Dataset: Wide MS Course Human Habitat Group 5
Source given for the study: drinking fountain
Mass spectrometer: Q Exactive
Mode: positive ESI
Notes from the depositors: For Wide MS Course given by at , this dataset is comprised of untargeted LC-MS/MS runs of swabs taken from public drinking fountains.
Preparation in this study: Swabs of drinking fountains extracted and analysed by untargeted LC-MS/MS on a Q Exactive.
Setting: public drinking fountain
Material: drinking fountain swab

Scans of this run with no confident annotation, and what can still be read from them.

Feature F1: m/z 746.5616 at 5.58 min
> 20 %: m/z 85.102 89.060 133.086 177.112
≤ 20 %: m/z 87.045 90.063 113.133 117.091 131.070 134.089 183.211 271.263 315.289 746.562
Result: [M+NH4]+ of C37H76O13; a weak lead is CCCCCCCCCCCCCOCCOCCOCCOCCOCCOCCOCCOCCOCCOCCOCCOCCO or something close to it. (p = 0.51).
Fragment ions: 85.102: C6H13+ | 87.045: C4H7O2+ | 89.060: C4H9O2+ | 117.091: C6H13O2+ | 133.086: C6H13O3+ | 177.112: C8H17O4+ | 183.211: C13H27+ | 271.263: C17H35O2+ | 746.562: precursor
Structure candidates for C37H76O13 [M+NH4]+, most likely first: CCCCCCCCCCCCCOCCOCCOCCOCCOCCOCCOCCOCCOCCOCCOCCOCCO: 37% | CC(C)CCCCCCCCCCOCCOCCOCCOCCOCCOCCOCCOCCOCCOCCOCCOCCO: 4% | not listed: 59%

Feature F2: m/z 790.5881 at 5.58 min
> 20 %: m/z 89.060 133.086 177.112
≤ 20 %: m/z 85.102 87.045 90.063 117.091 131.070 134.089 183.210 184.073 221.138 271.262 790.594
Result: Likely formula C39H80O14 ([M+NH4]+, ion C39H84NO14+). (p = 0.84).
Fragment ions: 85.102: C6H13+ | 87.045: C4H7O2+ | 89.060: C4H9O2+ | 117.091: C6H13O2+ | 131.070: C6H11O3+ | 133.086: C6H13O3+ | 177.112: C8H17O4+ | 790.594: precursor
Structure candidates for C39H80O14 [M+NH4]+, most likely first: CCCCCCCCCCCCCOCCOCCOCCOCCOCCOCCOCCOCCOCCOCCOCCOCCOCCO: 45% | CC(C)CCCCCCCCCCOCCOCCOCCOCCOCCOCCOCCOCCOCCOCCOCCOCCOCCO: 5% | not listed: 50%

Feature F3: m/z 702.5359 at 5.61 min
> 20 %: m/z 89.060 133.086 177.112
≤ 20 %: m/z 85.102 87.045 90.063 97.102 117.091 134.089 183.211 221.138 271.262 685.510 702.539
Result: Likely formula C35H72O12 ([M+NH4]+, ion C35H76NO12+). Likely class: Organooxygen compounds. (p = 0.80).
Fragment ions: 85.102: C6H13+ | 87.045: C4H7O2+ | 89.060: C4H9O2+ | 117.091: C6H13O2+ | 133.086: C6H13O3+ | 177.112: C8H17O4+ | 183.211: C13H27+ | 221.138: C10H21O5+ | 685.510: C35H73O12+ loss of NH3 | 702.539: precursor
Structure candidates for C35H72O12 [M+NH4]+, most likely first: CCCCCCCCCCCCCOCCOCCOCCOCCOCCOCCOCCOCCOCCOCCOCCO: 47% | CC(C)CCCCCCCCCCOCCOCCOCCOCCOCCOCCOCCOCCOCCOCCOCCO: 4% | not listed: 49%

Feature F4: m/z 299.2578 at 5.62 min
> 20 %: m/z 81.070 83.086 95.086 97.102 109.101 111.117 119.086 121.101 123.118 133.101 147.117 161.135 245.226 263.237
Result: Likely formula C18H34O3 ([M+H]+, ion C18H35O3+). (p = 0.80).
Fragment ions: 81.070: C6H9+ | 83.086: C6H11+ | 95.086: C7H11+ | 97.102: C7H13+ | 109.101: C8H13+ loss of C10H22O3 | 111.117: C8H15+ loss of C10H20O3 | 119.086: C9H11+ loss of C9H24O3 | 121.101: C9H13+ loss of C9H22O3 | 133.101: C10H13+ loss of C8H22O3 | 147.117: C11H15+ loss of C7H20O3 | 245.226: C18H29+ loss of 3 H2O | 263.237: C18H31O+ loss of 2 H2O
Structure candidates for C18H34O3 [M+H]+, most likely first: FA 18:1+1O, CCCCCCCCC1OC1CCCCCCCC(=O)O: 31% | 10-Oxooctadecanoic acid, CCCCCCCCC(=O)CCCCCCCCC(=O)O: 5% | 12-Oxooctadecanoic acid, CCCCCCC(=O)CCCCCCCCCCC(=O)O: 4% | not listed: 60%

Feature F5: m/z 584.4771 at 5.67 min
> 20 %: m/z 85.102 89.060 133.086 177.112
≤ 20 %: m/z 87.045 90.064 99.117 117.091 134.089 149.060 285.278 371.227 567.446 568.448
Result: Low-mass fragments fit 133.086 C6H13O3+, 117.091 C6H13O2+, 89.060 C4H9O2+, 87.045 C4H7O2+, 85.102 C6H13+. Commonly read as 133.086 (polyethylene glycol unit), 89.060 (polyethylene glycol unit), though other structures fit. No confident formula. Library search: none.

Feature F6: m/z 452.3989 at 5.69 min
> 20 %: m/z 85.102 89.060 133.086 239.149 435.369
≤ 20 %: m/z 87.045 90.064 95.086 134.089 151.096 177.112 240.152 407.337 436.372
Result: Low-mass fragments fit 133.086 C6H13O3+, 89.060 C4H9O2+, 87.045 C4H7O2+, 85.102 C6H13+. Commonly read as 133.086 (polyethylene glycol unit), 89.060 (polyethylene glycol unit), though other structures fit. No confident formula. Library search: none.

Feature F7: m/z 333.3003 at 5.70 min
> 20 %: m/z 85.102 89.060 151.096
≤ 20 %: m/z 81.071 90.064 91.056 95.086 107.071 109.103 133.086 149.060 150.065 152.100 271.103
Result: [M+H]+ of C19H40O4; a weak lead is 2-[2-(2-tridecoxyethoxy)ethoxy]ethanol, CCCCCCCCCCCCCOCCOCCOCCO or something close to it. Likely class: Organooxygen compounds. (p = 0.61).
Fragment ions: 85.102: C6H13+ | 95.086: C7H11+ | 107.071: C4H11O3+ | 151.096: C6H15O4+ loss of C13H26
Structure candidates for C19H40O4 [M+H]+, most likely first: 2-[2-(2-tridecoxyethoxy)ethoxy]ethanol, CCCCCCCCCCCCCOCCOCCOCCO: 61% | 2-[2-[2-(11-methyldodecoxy)ethoxy]ethoxy]ethanol, CC(C)CCCCCCCCCCOCCOCCOCCO: 4% | not listed: 35%

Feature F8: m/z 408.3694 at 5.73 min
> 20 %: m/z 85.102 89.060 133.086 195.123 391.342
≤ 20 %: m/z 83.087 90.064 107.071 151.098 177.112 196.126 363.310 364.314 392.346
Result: [M+NH4]+ of C22H46O5; a weak lead is 2-[2-[2-(2-tetradecoxyethoxy)ethoxy]ethoxy]ethanol, CCCCCCCCCCCCCCOCCOCCOCCOCCO or something close to it. (p = 0.69).
Fragment ions: 85.102: C6H13+ | 107.071: C4H11O3+ | 195.123: C8H19O5+ | 363.310: C20H43O5+ loss of C2H7N | 391.342: C22H47O5+ loss of NH3
Structure candidates for C22H46O5 [M+NH4]+, most likely first: 2-[2-[2-(2-tetradecoxyethoxy)ethoxy]ethoxy]ethanol, CCCCCCCCCCCCCCOCCOCCOCCOCCO: 69% | not listed: 31%

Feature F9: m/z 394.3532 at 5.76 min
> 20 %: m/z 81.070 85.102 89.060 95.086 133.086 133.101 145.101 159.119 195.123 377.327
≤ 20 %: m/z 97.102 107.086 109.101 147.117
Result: Ion formula probably C21H48NO5+. A better scan would help confirm this. (p = 0.78).
Fragment ions: 81.070: C6H9+ | 85.102: C6H13+ | 95.086: C7H11+ | 97.102: C7H13+ | 107.086: C8H11+ | 109.101: C8H13+ | 133.101: C10H13+ | 145.101: C11H13+ | 147.117: C11H15+ | 195.123: C8H19O5+ loss of C13H29N | 377.327: C21H45O5+ loss of NH3
Structure candidates for C21H44O5 [M+NH4]+, most likely first: 2-[2-[2-(2-tridecoxyethoxy)ethoxy]ethoxy]ethanol, CCCCCCCCCCCCCOCCOCCOCCOCCO: 17% | not listed: 83%

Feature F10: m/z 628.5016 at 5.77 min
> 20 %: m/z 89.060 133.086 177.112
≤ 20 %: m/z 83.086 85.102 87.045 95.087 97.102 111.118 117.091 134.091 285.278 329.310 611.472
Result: [M+NH4]+ of C32H66O10; a weak lead is CCCCCCCCCCCCCCOCCOCCOCCOCCOCCOCCOCCOCCOCCO or something close to it. Likely class: Organooxygen compounds. (p = 0.61).
Fragment ions: 83.086: C6H11+ | 85.102: C6H13+ | 89.060: C4H9O2+ | 97.102: C7H13+ | 117.091: C6H13O2+ | 133.086: C6H13O3+ | 177.112: C8H17O4+ | 285.278: C18H37O2+ | 611.472: C32H67O10+ loss of NH3
Structure candidates for C32H66O10 [M+NH4]+, most likely first: CCCCCCCCCCCCCCOCCOCCOCCOCCOCCOCCOCCOCCOCCO: 61% | not listed: 39%

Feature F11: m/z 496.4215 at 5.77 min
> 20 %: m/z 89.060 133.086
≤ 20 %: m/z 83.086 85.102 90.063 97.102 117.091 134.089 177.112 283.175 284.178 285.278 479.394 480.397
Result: [M+NH4]+ of C26H54O7; a weak lead is 3,6,9,12,15,18-Hexaoxadotriacontan-1-ol, CCCCCCCCCCCCCCOCCOCCOCCOCCOCCOCCO or something close to it. Likely class: Organooxygen compounds. (p = 0.59).
Fragment ions: 85.102: C6H13+ | 97.102: C7H13+ | 283.175: C12H27O7+ | 479.394: C26H55O7+ loss of NH3
Structure candidates for C26H54O7 [M+NH4]+, most likely first: 3,6,9,12,15,18-Hexaoxadotriacontan-1-ol, CCCCCCCCCCCCCCOCCOCCOCCOCCOCCOCCO: 59% | not listed: 41%

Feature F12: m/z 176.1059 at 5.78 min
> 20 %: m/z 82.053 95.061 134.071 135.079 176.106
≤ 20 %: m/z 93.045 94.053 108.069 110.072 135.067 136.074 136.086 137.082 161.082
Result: Ion formula probably C11H14NO+. This spectrum alone may not be enough to confirm it.

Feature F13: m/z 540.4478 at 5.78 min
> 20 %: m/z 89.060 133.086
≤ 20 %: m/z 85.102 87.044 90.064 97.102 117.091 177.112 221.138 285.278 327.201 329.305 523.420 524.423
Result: [M+NH4]+ of C28H58O8; a weak lead is CCCCCCCCCCCCCCOCCOCCOCCOCCOCCOCCOCCO or something close to it. Likely class: Organooxygen compounds. (p = 0.53).
Fragment ions: 85.102: C6H13+ | 97.102: C7H13+ | 117.091: C6H13O2+ | 285.278: C18H37O2+ | 327.201: C14H31O8+ | 523.420: C28H59O8+ loss of NH3
Structure candidates for C28H58O8 [M+NH4]+, most likely first: CCCCCCCCCCCCCCOCCOCCOCCOCCOCCOCCOCCO: 53% | not listed: 47%

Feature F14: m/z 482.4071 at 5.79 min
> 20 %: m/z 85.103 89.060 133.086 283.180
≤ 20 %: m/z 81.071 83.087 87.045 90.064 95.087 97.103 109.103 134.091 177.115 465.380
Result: Ion formula probably C25H56NO7+. A better scan would help confirm this. (p = 0.51).
Fragment ions: 465.380: C25H53O7+ loss of NH3
Structure candidates for C25H52O7 [M+NH4]+, most likely first: CCCCCCCCCCCCCOCCOCCOCCOCCOCCOCCO: 17% | CC(C)CCCCCCCCCCOCCOCCOCCOCCOCCOCCO: 5% | not listed: 78%

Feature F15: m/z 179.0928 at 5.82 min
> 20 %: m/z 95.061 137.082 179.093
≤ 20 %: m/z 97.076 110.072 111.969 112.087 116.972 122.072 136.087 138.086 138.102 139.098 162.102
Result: Likely formula C8H10N4O ([M+H]+, ion C8H11N4O+). (p = 0.83).
Fragment ions: 95.061: C5H7N2+ loss of C3H4N2O | 97.076: C5H9N2+ loss of C3H2N2O | 110.072: C5H8N3+ loss of C3H3NO | 112.087: C5H10N3+ loss of C3HNO | 122.072: C6H8N3+ loss of C2H3NO | 136.087: C7H10N3+ loss of HNCO | 137.082: C6H9N4+ loss of C2H2O | 179.093: precursor

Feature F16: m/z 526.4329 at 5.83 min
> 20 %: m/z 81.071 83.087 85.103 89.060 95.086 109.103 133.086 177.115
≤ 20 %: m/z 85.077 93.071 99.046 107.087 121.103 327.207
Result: Ion formula probably C27H60NO8+. A better scan would help confirm this.

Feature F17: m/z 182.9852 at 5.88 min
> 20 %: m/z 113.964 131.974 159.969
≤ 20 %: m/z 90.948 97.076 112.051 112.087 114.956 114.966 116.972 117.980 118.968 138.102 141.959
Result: Likely inorganic or metal-containing ion. (p = 0.80)

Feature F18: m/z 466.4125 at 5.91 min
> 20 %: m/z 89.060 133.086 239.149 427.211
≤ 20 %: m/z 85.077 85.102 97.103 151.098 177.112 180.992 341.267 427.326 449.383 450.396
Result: Low-mass fragments fit 133.086 C6H13O3+, 89.060 C4H9O2+, 85.102 C6H13+, 85.077 C4H9N2+. Commonly read as 133.086 (polyethylene glycol unit), 89.060 (polyethylene glycol unit), though other structures fit. No confident formula. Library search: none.

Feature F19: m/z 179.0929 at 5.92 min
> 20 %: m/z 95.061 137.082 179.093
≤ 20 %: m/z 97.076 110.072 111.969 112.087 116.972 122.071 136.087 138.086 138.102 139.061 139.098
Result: Likely formula C8H10N4O ([M+H]+, ion C8H11N4O+). (p = 0.83).
Fragment ions: 95.061: C5H7N2+ loss of C3H4N2O | 97.076: C5H9N2+ loss of C3H2N2O | 110.072: C5H8N3+ loss of C3H3NO | 112.087: C5H10N3+ loss of C3HNO | 122.071: C6H8N3+ loss of C2H3NO | 136.087: C7H10N3+ loss of HNCO | 137.082: C6H9N4+ loss of C2H2O | 139.061: C5H7N4O+ loss of C3H4 | 179.093: precursor

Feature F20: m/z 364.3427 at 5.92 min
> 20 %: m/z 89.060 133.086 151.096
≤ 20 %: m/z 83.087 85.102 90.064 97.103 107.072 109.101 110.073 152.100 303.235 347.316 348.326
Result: [M+NH4]+ of C20H42O4; a weak lead is 2-[2-(2-tetradecoxyethoxy)ethoxy]ethanol, CCCCCCCCCCCCCCOCCOCCOCCO or something close to it. Likely class: Organooxygen compounds. (p = 0.60).
Fragment ions: 85.102: C6H13+ | 109.101: C8H13+ | 151.096: C6H15O4+ | 347.316: C20H43O4+ loss of NH3
Structure candidates for C20H42O4 [M+NH4]+, most likely first: 2-[2-(2-tetradecoxyethoxy)ethoxy]ethanol, CCCCCCCCCCCCCCOCCOCCOCCO: 60% | not listed: 40%

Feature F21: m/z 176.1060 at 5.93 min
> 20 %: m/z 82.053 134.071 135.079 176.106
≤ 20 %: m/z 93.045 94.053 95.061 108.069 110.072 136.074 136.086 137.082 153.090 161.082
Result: Low-mass fragments fit 134.071 C7H8N3+, 110.072 C5H8N3+. No confident formula. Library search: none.

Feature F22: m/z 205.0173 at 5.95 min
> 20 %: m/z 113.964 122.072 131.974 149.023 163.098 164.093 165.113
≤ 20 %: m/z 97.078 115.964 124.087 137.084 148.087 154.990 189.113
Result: Reads as iron adduct ion (FeC7H9N4+). (p = 0.77)

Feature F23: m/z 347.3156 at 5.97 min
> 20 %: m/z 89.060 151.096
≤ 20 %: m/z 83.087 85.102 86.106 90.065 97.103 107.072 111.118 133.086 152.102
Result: Likely 2-[2-(2-tetradecoxyethoxy)ethoxy]ethanol, CCCCCCCCCCCCCCOCCOCCOCCO or a close isomer (C20H42O4, [M+H]+). Likely class: Organooxygen compounds. (p = 0.72).
Fragment ions: 85.102: C6H13+ | 151.096: C6H15O4+ loss of C14H28
Structure candidates for C20H42O4 [M+H]+, most likely first: 2-[2-(2-tetradecoxyethoxy)ethoxy]ethanol, CCCCCCCCCCCCCCOCCOCCOCCO: 72% | not listed: 28%

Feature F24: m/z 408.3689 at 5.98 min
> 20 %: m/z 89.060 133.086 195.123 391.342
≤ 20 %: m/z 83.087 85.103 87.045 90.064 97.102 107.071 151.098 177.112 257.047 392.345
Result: [M+NH4]+ of C22H46O5; a weak lead is 2-[2-[2-(2-tetradecoxyethoxy)ethoxy]ethoxy]ethanol, CCCCCCCCCCCCCCOCCOCCOCCOCCO or something close to it. Likely class: Organooxygen compounds. (p = 0.69).
Fragment ions: 97.102: C7H13+ | 107.071: C4H11O3+ | 195.123: C8H19O5+ | 391.342: C22H47O5+ loss of NH3
Structure candidates for C22H46O5 [M+NH4]+, most likely first: 2-[2-[2-(2-tetradecoxyethoxy)ethoxy]ethoxy]ethanol, CCCCCCCCCCCCCCOCCOCCOCCOCCO: 69% | not listed: 31%

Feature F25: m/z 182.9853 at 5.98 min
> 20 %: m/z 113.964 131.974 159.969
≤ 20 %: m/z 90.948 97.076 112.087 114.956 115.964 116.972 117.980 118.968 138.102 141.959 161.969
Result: Likely inorganic or metal-containing ion. (p = 0.80)

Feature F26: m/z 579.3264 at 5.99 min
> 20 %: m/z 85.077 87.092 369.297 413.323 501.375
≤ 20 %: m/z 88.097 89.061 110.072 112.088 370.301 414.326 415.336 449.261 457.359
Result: Low-mass fragments fit 110.072 C5H8N3+, 87.092 C4H11N2+, 85.077 C4H9N2+. No confident formula. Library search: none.

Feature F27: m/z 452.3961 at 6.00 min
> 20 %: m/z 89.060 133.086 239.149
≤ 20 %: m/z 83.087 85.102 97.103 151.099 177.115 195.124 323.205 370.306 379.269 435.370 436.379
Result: [M+NH4]+ of C24H50O6; a weak lead is CCCCCCCCCCCCCCOCCOCCOCCOCCOCCO or something close to it. Likely class: Organooxygen compounds. (p = 0.54).
Fragment ions: 85.102: C6H13+ | 239.149: C10H23O6+ | 435.370: C24H51O6+ loss of NH3
Structure candidates for C24H50O6 [M+NH4]+, most likely first: CCCCCCCCCCCCCCOCCOCCOCCOCCOCCO: 54% | not listed: 46%

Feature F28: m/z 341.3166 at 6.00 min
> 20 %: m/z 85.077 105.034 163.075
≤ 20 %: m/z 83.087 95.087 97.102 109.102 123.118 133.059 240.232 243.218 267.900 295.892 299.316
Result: The ion is C20H41N2O2+. A better scan would help confirm this.

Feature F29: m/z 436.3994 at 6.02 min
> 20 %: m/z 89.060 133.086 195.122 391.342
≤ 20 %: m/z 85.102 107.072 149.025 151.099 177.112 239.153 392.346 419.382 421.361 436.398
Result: Likely formula C24H50O5 ([M+NH4]+, ion C24H54NO5+). (p = 0.82).
Fragment ions: 85.102: C6H13+ | 195.122: C8H19O5+ | 391.342: C22H47O5+ loss of C2H7N | 436.398: precursor
Structure candidates for C24H50O5 [M+NH4]+, most likely first: 2-[2-[2-(2-hexadecoxyethoxy)ethoxy]ethoxy]ethanol, CCCCCCCCCCCCCCCCOCCOCCOCCOCCO: 50% | not listed: 50%
